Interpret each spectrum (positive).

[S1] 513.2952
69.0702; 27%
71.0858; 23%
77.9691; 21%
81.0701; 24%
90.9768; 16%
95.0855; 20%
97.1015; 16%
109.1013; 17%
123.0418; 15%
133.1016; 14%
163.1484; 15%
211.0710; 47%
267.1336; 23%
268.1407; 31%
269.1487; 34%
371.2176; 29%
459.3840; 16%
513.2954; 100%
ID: By mass alone: 163.1484 C12H19+, 133.1016 C10H13+, 109.1013 C8H13+, 97.1015 C7H13+, 95.0855 C7H11+, 81.0701 C6H9+, 71.0858 C5H11+, 69.0702 C5H9+. It comes off at 6.8 min.

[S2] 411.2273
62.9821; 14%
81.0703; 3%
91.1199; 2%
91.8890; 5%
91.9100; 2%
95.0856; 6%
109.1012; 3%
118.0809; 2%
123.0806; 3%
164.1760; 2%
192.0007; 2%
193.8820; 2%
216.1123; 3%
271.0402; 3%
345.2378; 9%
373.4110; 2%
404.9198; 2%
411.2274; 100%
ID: By mass alone: 123.0806 C8H11O+, 109.1012 C8H13+, 95.0856 C7H11+, 81.0703 C6H9+. It comes off at 6.8 min.

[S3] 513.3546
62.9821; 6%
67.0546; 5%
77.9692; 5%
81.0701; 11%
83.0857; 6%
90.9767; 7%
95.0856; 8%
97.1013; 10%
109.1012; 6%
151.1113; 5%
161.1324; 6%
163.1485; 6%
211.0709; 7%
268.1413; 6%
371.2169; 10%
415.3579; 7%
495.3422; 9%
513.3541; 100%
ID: Best ion formula, uncertain: C27H49N2O7+. A better scan would help confirm this. It comes off at 6.8 min.
Fragment ions: 513.3541: C27H49N2O7+ precursor; 495.3422: C27H47N2O6+ loss of H2O; 268.1413: C13H20N2O4+•; 211.0709: C9H11N2O4+; 163.1485: C12H19+; 161.1324: C12H17+; 151.1113: C10H15O+; 109.1012: C8H13+; 97.1013: C7H13+; 95.0856: C7H11+; 83.0857: C6H11+; 81.0701: C6H9+; 67.0546: C5H7+

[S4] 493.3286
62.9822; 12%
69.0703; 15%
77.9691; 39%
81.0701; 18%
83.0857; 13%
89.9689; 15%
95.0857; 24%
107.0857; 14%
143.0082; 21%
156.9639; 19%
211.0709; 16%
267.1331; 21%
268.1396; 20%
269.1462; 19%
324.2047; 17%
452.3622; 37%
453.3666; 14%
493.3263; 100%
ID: By mass alone: 107.0857 C8H11+, 95.0857 C7H11+, 83.0857 C6H11+, 81.0701 C6H9+, 69.0703 C5H9+. It comes off at 6.9 min.

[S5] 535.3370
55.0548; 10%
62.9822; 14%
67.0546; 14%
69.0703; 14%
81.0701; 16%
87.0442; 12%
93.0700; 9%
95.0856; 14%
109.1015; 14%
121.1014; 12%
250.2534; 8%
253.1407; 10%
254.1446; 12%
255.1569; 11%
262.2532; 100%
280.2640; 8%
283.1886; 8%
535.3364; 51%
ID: Best ion formula, uncertain: C27H48N2NaO7+. Another ion of the same compound would help confirm this. It comes off at 6.9 min.
Fragment ions: 535.3364: C27H48N2NaO7+ precursor; 283.1886: C14H28NaO4+; 280.2640: C18H34NO+; 262.2532: C18H32N+; 255.1569: C12H24NaO4+; 250.2534: C17H32N+; 121.1014: C9H13+; 109.1015: C8H13+; 95.0856: C7H11+; 93.0700: C7H9+; 87.0442: C4H7O2+; 81.0701: C6H9+; 69.0703: C5H9+; 67.0546: C5H7+; 55.0548: C4H7+

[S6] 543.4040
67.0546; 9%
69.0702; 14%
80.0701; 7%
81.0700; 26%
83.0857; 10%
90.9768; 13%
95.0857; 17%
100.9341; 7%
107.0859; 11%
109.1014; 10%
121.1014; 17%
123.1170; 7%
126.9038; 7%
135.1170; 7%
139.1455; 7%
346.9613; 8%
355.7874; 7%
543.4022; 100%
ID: Best ion formula, uncertain: C34H55O5+. It comes off at 6.9 min.
Fragment ions: 543.4022: C34H55O5+ precursor; 135.1170: C10H15+; 123.1170: C9H15+; 121.1014: C9H13+; 109.1014: C8H13+; 107.0859: C8H11+; 95.0857: C7H11+; 83.0857: C6H11+; 81.0700: C6H9+; 69.0702: C5H9+; 67.0546: C5H7+

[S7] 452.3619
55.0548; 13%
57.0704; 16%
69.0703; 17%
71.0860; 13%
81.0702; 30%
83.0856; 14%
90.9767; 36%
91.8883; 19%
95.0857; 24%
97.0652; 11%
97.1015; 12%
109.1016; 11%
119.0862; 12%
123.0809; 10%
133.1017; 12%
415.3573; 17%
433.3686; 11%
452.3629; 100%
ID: By mass alone: 133.1017 C10H13+, 123.0809 C8H11O+, 119.0862 C9H11+, 109.1016 C8H13+, 97.1015 C7H13+, 97.0652 C6H9O+, 95.0857 C7H11+, 83.0856 C6H11+, 81.0702 C6H9+, 71.0860 C5H11+, 69.0703 C5H9+, 57.0704 C4H9+, 55.0548 C4H7+. It comes off at 6.9 min.

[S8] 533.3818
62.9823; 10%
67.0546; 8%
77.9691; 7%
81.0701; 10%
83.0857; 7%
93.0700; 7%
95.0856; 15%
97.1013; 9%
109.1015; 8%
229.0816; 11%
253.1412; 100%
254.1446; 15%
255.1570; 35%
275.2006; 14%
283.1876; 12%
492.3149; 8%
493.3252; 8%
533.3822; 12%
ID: Best ion formula, uncertain: C30H54NaO6+. It comes off at 6.9 min.
Fragment ions: 533.3822: C30H54NaO6+ precursor; 283.1876: C14H28NaO4+; 275.2006: C18H27O2+; 255.1570: C12H24NaO4+; 253.1412: C12H22NaO4+; 109.1015: C8H13+; 97.1013: C7H13+; 95.0856: C7H11+; 93.0700: C7H9+; 83.0857: C6H11+; 81.0701: C6H9+; 67.0546: C5H7+

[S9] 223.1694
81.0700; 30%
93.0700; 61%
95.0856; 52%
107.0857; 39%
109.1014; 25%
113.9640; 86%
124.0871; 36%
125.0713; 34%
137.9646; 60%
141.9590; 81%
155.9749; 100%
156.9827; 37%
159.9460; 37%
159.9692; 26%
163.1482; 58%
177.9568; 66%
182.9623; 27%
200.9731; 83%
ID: Best ion formula, uncertain: C14H23O2+. Much of the strong signal is not assigned to this ion. It comes off at 6.9 min.

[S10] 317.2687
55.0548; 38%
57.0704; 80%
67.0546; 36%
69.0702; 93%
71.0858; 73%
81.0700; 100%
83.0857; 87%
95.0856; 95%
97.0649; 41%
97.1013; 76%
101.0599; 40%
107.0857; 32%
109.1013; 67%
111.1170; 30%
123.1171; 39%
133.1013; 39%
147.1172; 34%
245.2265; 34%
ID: [M+H]+ of C18H36O4; probably 9,10-Dihydroxystearic acid, CCCCCCCCC(O)C(O)CCCCCCCC(=O)O or a near isomer. Class: Fatty Acyls. It comes off at 7.0 min.
Fragment ions: 245.2265: C18H29+ loss of H8O4; 147.1172: C11H15+; 133.1013: C10H13+; 123.1171: C9H15+; 111.1170: C8H15+; 109.1013: C8H13+; 107.0857: C8H11+; 101.0599: C5H9O2+; 97.1013: C7H13+; 97.0649: C6H9O+; 95.0856: C7H11+; 83.0857: C6H11+; 81.0700: C6H9+; 71.0858: C5H11+; 69.0702: C5H9+; 67.0546: C5H7+; 57.0704: C4H9+; 55.0548: C4H7+

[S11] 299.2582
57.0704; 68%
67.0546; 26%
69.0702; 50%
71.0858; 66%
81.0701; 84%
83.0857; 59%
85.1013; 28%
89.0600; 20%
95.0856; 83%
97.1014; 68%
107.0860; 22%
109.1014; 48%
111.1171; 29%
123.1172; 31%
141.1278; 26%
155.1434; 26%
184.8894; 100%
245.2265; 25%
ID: The ion is C18H35O3+. It comes off at 7.0 min.
Fragment ions: 245.2265: C18H29+ loss of 3 H2O; 155.1434: C10H19O+; 141.1278: C9H17O+; 123.1172: C9H15+; 111.1171: C8H15+; 109.1014: C8H13+; 107.0860: C8H11+; 97.1014: C7H13+; 95.0856: C7H11+; 85.1013: C6H13+; 83.0857: C6H11+; 81.0701: C6H9+; 71.0858: C5H11+; 69.0702: C5H9+; 67.0546: C5H7+; 57.0704: C4H9+

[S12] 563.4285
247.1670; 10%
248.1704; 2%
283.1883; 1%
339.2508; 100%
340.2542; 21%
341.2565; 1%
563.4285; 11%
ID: Best ion formula, uncertain: C32H60NaO6+. It comes off at 7.0 min.
Fragment ions: 563.4285: C32H60NaO6+ precursor; 339.2508: C18H36NaO4+; 247.1670: C14H24NaO2+

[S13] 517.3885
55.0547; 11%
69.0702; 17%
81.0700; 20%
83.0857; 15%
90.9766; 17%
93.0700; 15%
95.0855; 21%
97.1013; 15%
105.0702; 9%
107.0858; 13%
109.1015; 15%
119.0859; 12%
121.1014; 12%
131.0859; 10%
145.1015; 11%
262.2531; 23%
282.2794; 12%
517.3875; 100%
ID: Best ion formula, uncertain: C32H53O5+. A better scan would help confirm this. It comes off at 7.0 min.
Fragment ions: 517.3875: C32H53O5+ precursor; 145.1015: C11H13+; 131.0859: C10H11+; 121.1014: C9H13+; 119.0859: C9H11+; 109.1015: C8H13+; 107.0858: C8H11+; 105.0702: C8H9+; 97.1013: C7H13+; 95.0855: C7H11+; 93.0700: C7H9+; 83.0857: C6H11+; 81.0700: C6H9+; 69.0702: C5H9+; 55.0547: C4H7+

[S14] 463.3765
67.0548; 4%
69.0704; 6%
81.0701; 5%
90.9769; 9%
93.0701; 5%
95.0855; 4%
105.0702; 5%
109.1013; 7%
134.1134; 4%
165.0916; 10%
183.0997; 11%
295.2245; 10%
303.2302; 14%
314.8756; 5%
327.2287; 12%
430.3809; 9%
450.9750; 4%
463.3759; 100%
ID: By mass alone: 165.0916 C10H13O2+, 109.1013 C8H13+, 105.0702 C8H9+, 95.0855 C7H11+, 93.0701 C7H9+, 81.0701 C6H9+, 69.0704 C5H9+, 67.0548 C5H7+. It comes off at 7.0 min.

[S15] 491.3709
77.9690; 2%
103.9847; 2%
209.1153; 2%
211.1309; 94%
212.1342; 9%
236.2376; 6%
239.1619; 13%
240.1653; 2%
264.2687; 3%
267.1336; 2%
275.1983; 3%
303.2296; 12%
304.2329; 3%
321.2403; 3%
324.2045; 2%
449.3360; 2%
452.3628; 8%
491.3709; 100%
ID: Unassigned. It comes off at 7.0 min.

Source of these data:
Source: Homo sapiens
Acquired on: Q Exactive
Study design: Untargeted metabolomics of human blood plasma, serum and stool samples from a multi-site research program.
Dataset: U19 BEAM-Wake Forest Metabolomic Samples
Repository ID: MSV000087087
